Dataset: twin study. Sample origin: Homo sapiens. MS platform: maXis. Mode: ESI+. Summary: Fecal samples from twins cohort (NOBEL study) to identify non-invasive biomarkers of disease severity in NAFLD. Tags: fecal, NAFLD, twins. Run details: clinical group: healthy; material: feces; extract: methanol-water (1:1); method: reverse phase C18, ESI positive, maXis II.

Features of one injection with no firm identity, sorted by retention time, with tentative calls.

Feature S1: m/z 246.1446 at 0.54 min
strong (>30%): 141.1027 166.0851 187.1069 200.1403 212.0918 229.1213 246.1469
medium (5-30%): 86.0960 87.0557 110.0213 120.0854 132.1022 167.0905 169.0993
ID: Ion formula C10H20N3O4+; adduct and structure open.
Peaks: m/z 86.0960 C5H12N+ (C5H8N2O4 lost); m/z 87.0557 C3H7N2O+ (C7H13NO3 lost); m/z 132.1022 C6H14NO2+ (C4H6N2O2 lost); m/z 141.1027 C7H13N2O+ (C3H7NO3 lost); m/z 166.0851 C9H12NO2+ (CH8N2O2 lost); m/z 187.1069 C8H15N2O3+ (C2H5NO lost); m/z 246.1469 C10H20N3O4+ (precursor)

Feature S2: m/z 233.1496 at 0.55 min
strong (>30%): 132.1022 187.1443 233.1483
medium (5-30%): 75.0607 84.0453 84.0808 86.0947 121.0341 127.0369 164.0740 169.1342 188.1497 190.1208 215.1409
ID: Ion formula C10H21N2O4+; adduct and structure open. This scan alone may not settle the call.

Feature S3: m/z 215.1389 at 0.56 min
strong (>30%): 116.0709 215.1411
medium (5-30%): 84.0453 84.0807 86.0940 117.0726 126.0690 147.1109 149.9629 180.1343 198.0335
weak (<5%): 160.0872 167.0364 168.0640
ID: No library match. Formula: undetermined. Low-mass fragments fit 116.0709 C5H10NO2+, 84.0807 C5H10N+.

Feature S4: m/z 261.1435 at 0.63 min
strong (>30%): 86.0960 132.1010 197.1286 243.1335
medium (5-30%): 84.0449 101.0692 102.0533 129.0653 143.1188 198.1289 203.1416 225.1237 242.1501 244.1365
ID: [M+H]+ of C11H20N2O5; a weak lead is Glu-Leu, CC(C)CC(NC(=O)C(N)CCC(=O)O)C(=O)O or something close to it.
Possible structures for C11H20N2O5 [M+H]+ (probability): Glu-Leu, CC(C)CC(NC(=O)C(N)CCC(=O)O)C(=O)O, p=18%; glutamylisoleucine, CCC(C)C(NC(=O)C(N)CCC(=O)O)C(=O)O, p=14%; gamma-Glutamylleucine, CC(C)CC(NC(=O)CCC(N)C(=O)O)C(=O)O, p=5%; other, p=63%
Peaks: m/z 84.0449 C4H6NO+ (C7H15NO4 lost); m/z 86.0960 C5H12N+ (C6H9NO5 lost); m/z 129.0653 C5H9N2O2+ (C6H12O3 lost); m/z 132.1010 C6H14NO2+ (C5H7NO3 lost); m/z 197.1286 C10H17N2O2+ (CH2O2 + H2O lost); m/z 225.1237 C11H17N2O3+ (2 H2O lost); m/z 243.1335 C11H19N2O4+ (H2O lost)

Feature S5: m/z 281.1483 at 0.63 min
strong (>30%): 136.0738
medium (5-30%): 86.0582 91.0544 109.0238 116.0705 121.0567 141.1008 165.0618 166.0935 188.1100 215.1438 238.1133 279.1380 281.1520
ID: Ion formula C14H21N2O4+; adduct and structure open. This scan alone may not settle the call.

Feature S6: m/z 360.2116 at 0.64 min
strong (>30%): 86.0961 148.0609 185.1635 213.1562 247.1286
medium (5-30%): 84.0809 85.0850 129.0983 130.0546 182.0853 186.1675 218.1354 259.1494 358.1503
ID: Likely formula C16H29N3O6 ([M+H]+, ion C16H30N3O6+). This scan alone may not settle the call.
Possible structures for C16H29N3O6 [M+H]+ (probability): Leu-Val-Glu, CC(C)CC(N)C(=O)NC(C(=O)NC(CCC(=O)O)C(=O)O)C(C)C, p=6%; Ile-Val-Glu, CCC(C)C(N)C(=O)NC(C(=O)NC(CCC(=O)O)C(=O)O)C(C)C, p=5%; other, p=89%
Peaks: m/z 84.0809 C5H10N+; m/z 86.0961 C5H12N+; m/z 148.0609 C5H10NO4+; m/z 185.1635 C10H21N2O+ (C6H9NO5 lost); m/z 247.1286 C10H19N2O5+ (C6H11NO lost)

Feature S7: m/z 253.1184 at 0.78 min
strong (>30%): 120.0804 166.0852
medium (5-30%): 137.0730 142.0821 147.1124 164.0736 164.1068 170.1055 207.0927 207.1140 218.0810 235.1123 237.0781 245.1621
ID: Likely formula C12H16N2O4 ([M+H]+, ion C12H17N2O4+).
Possible structures for C12H16N2O4 [M+H]+ (probability): Ser-phe, NC(CO)C(=O)NC(Cc1ccccc1)C(=O)O, p=15%; other, p=85%
Peaks: m/z 120.0804 C8H10N+ (C4H7NO4 lost); m/z 164.1068 C10H14NO+ (C2H3NO3 lost); m/z 166.0852 C9H12NO2+ (C3H5NO2 lost); m/z 218.0810 C12H12NO3+ (H2O + NH3 lost)

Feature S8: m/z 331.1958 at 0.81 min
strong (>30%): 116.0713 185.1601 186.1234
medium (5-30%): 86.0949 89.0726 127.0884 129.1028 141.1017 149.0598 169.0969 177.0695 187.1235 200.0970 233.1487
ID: Likely formula C14H26N4O5 ([M+H]+, ion C14H27N4O5+). This scan alone may not settle the call.
Peaks: m/z 116.0713 C5H10NO2+; m/z 129.1028 C6H13N2O+; m/z 141.1017 C7H13N2O+ (C7H14N2O4 lost); m/z 149.0598 C9H9O2+ (C5H18N4O3 lost); m/z 169.0969 C8H13N2O2+ (C6H14N2O3 lost); m/z 186.1234 C8H16N3O2+ (C6H11NO3 lost); m/z 187.1235 C12H15N2+ (C2H12N2O5 lost); m/z 233.1487 C10H21N2O4+ (C4H6N2O lost)

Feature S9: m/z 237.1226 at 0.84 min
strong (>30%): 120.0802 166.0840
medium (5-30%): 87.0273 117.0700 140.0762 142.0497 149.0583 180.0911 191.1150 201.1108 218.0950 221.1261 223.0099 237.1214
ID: Ion formula C12H17N2O3+; adduct and structure open. This scan alone may not settle the call.

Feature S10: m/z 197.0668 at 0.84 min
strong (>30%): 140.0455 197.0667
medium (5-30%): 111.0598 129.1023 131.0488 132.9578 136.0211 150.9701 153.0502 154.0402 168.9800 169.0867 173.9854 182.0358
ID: Ion formula C7H9N4O3+; adduct and structure open. This scan alone may not settle the call.

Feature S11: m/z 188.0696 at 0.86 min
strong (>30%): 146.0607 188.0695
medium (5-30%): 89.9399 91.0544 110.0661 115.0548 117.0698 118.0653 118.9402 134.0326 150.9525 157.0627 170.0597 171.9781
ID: Ion formula C11H10NO2+; adduct and structure open.

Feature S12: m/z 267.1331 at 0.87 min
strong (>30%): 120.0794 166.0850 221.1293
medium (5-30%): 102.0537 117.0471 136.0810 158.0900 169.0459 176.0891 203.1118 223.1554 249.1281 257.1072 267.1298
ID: [M+H]+ of C13H18N2O4; a weak lead is H-Thr-Phe-OH, CC(O)C(N)C(=O)NC(Cc1ccccc1)C(=O)O or something close to it.

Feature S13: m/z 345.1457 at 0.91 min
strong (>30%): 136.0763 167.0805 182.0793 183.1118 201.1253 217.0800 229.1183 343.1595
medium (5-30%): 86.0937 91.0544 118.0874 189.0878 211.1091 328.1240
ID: Ion formula probably C18H21N2O5+. This scan alone may not settle the call.

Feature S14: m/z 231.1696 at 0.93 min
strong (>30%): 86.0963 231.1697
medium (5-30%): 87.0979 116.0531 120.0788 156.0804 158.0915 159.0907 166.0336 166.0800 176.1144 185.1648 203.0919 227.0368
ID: Likely formula C11H22N2O3 ([M+H]+, ion C11H23N2O3+).
Possible structures for C11H22N2O3 [M+H]+ (probability): Leucylvaline, CC(C)CC(N)C(=O)NC(C(=O)O)C(C)C, p=12%; other, p=88%
Peaks: m/z 86.0963 C5H12N+ (C6H11NO3 lost); m/z 185.1648 C10H21N2O+ (CH2O2 lost); m/z 231.1697 C11H23N2O3+ (precursor)

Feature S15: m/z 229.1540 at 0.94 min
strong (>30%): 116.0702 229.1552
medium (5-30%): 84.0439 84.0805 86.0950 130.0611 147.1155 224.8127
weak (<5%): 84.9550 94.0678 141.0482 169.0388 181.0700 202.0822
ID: Likely formula C11H20N2O3 ([M+H]+, ion C11H21N2O3+).

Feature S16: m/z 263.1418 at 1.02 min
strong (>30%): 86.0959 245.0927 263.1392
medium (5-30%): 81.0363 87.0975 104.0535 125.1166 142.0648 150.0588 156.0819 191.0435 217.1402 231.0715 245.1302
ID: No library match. Formula: undetermined. Losses from the precursor: H2O to 245.1302. Low-mass fragments fit 86.0959 C5H12N+. Often a marker: 86.0959 (leucine or isoleucine immonium); isomers are possible.

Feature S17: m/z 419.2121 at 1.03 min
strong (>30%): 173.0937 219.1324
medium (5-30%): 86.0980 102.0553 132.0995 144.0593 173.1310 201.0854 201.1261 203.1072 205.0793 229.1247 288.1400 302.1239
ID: Likely formula C17H30N4O8 ([M+H]+, ion C17H31N4O8+). This scan alone may not settle the call.
Possible structures for C17H30N4O8 [M+H]+ (probability): CC(C)CC(NC(=O)C(CO)NC(=O)C(CCC(=O)O)NC(=O)C(C)N)C(=O)O (in silico), p=12%; CCC(C)C(NC(=O)C(CO)NC(=O)C(CCC(=O)O)NC(=O)C(C)N)C(=O)O (in silico), p=4%; other, p=84%
Peaks: m/z 102.0553 C4H8NO2+; m/z 173.0937 C10H11N3+•; m/z 173.1310 C13H17+; m/z 201.0854 C8H13N2O4+; m/z 201.1261 C14H17O+; m/z 203.1072 C13H15O2+; m/z 219.1324 C9H19N2O4+; m/z 288.1400 C8H22N3O8+ (C9H9N lost); m/z 302.1239 C13H20NO7+ (C4H11N3O lost)

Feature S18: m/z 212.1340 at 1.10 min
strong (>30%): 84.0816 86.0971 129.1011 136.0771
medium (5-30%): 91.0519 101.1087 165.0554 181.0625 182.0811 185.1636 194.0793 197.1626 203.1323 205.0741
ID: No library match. Formula: undetermined.

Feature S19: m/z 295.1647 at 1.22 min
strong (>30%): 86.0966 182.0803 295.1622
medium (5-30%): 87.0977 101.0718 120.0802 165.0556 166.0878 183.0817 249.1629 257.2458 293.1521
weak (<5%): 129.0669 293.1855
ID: [M+H]+ of C15H22N2O4; a weak lead is Ile-Tyr, CCC(C)C(N)C(=O)NC(Cc1ccc(O)cc1)C(=O)O or something close to it. This scan alone may not settle the call.
Possible structures for C15H22N2O4 [M+H]+ (probability): Ile-Tyr, CCC(C)C(N)C(=O)NC(Cc1ccc(O)cc1)C(=O)O, p=28%; H-Leu-Tyr-OH, CC(C)CC(N)C(=O)NC(Cc1ccc(O)cc1)C(=O)O, p=17%; other, p=55%
Peaks: m/z 86.0966 C5H12N+; m/z 120.0802 C8H10N+ (C7H13NO4 lost); m/z 182.0803 C9H12NO3+ (C6H11NO lost); m/z 295.1622 C15H23N2O4+ (precursor)

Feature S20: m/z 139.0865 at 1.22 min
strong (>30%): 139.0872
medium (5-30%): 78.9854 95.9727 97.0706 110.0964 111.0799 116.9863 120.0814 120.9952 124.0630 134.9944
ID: Ion formula C7H11N2O+; adduct and structure open.

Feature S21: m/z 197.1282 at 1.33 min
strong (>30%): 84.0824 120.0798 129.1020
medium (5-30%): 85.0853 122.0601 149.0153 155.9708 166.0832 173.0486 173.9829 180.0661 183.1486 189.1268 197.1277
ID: Ion formula probably C10H17N2O2+. This scan alone may not settle the call.
Peaks: m/z 120.0798 C8H10N+ (C2H7NO2 lost); m/z 122.0601 C7H8NO+ (C3H9NO lost); m/z 129.1020 C6H13N2O+ (C4H4O lost); m/z 197.1277 C10H17N2O2+ (precursor)

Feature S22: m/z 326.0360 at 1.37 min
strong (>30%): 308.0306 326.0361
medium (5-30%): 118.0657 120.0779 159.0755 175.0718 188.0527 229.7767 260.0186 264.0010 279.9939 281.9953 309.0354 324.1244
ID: Ion formula probably C11H12N5O3S2+. This scan alone may not settle the call.

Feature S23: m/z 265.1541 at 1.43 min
strong (>30%): 120.0798 265.1579
medium (5-30%): 86.0956 104.0516 105.0534 118.0871 121.0850 215.1386 217.1376 263.1423
weak (<5%): 91.0590 162.0565 241.8929 244.0878
ID: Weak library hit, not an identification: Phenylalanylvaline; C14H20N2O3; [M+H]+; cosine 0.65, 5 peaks. Formula candidates: C14H21N2O3+, score 0.66. If right, neutral C14H20N2O3, [M+H]+. Under C14H21N2O3+: fragment formulas: 215.1386 C10H19N2O3+, 120.0798 C8H10N+, 86.0956 C5H12N+.

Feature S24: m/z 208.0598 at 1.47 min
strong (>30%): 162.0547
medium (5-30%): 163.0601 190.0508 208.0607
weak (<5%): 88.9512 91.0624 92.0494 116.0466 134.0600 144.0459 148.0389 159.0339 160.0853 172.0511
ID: Likely formula C10H9NO4 ([M+H]+, ion C10H10NO4+). This scan alone may not settle the call.
Possible structures for C10H9NO4 [M+H]+ (probability): 2-(6-hydroxy-2-oxo-1,3-dihydroindol-3-yl)acetic acid, O=C(O)CC1C(=O)Nc2cc(O)ccc21, p=15%; 2-(5-hydroxy-2-oxo-1,3-dihydroindol-3-yl)acetic acid, O=C(O)CC1C(=O)Nc2ccc(O)cc21 (in silico), p=6%; other, p=79%
Peaks: m/z 162.0547 C9H8NO2+ (CH2O2 lost); m/z 208.0607 C10H10NO4+ (precursor)

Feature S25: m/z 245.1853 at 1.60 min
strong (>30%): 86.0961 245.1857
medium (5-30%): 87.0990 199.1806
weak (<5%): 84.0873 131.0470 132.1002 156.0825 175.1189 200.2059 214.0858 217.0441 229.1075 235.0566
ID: Ion formula C12H25N2O3+; adduct and structure open. This scan alone may not settle the call.
Possible structures for C12H24N2O3 [M+H]+ (probability): Leucylleucine, CC(C)CC(N)C(=O)NC(CC(C)C)C(=O)O, p=9%; H-Leu-Ile-OH, CCC(C)C(NC(=O)C(N)CC(C)C)C(=O)O, p=7%; other, p=84%
Peaks: m/z 86.0961 C5H12N+ (C7H13NO3 lost); m/z 199.1806 C11H23N2O+ (CH2O2 lost); m/z 245.1857 C12H25N2O3+ (precursor)

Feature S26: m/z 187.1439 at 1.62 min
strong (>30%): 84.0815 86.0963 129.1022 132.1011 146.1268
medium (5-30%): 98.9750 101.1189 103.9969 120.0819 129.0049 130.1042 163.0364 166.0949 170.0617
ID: Likely formula C9H18N2O2 ([M+H]+, ion C9H19N2O2+). This scan alone may not settle the call.
Peaks: m/z 84.0815 C5H10N+ (C4H9NO2 lost); m/z 86.0963 C5H12N+ (C4H7NO2 lost); m/z 129.1022 C6H13N2O+ (C3H6O lost); m/z 132.1011 C6H14NO2+ (C3H5N lost)

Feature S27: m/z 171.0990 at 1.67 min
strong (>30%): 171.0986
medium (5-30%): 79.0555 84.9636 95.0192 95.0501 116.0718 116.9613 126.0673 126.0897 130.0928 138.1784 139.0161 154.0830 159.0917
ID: Ion formula probably C7H16NaO3+. This scan alone may not settle the call.

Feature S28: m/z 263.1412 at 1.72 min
strong (>30%): 104.0522 263.1435
medium (5-30%): 86.1006 105.0528 112.0885 132.0971 162.0382 189.0868 213.0988 215.1355 216.1390 217.1126 217.1418 246.1230
ID: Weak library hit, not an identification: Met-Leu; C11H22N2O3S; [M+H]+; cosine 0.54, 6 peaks. Formula: undetermined.

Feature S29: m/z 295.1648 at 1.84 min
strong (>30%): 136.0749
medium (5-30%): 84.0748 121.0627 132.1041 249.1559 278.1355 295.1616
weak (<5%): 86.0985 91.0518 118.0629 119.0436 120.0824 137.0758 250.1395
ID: [M+H]+ of C15H22N2O4; a weak lead is H-Tyr-Leu-OH, CC(C)CC(NC(=O)C(N)Cc1ccc(O)cc1)C(=O)O or something close to it.
Possible structures for C15H22N2O4 [M+H]+ (probability): H-Tyr-Leu-OH, CC(C)CC(NC(=O)C(N)Cc1ccc(O)cc1)C(=O)O, p=10%; H-Tyr-Ile-OH, CCC(C)C(NC(=O)C(N)Cc1ccc(O)cc1)C(=O)O, p=6%; CCCCC(NC(=O)C(N)Cc1ccc(O)cc1)C(=O)O, p=3%; other, p=81%
Peaks: m/z 136.0749 C8H10NO+ (C7H13NO3 lost); m/z 295.1616 C15H23N2O4+ (precursor)
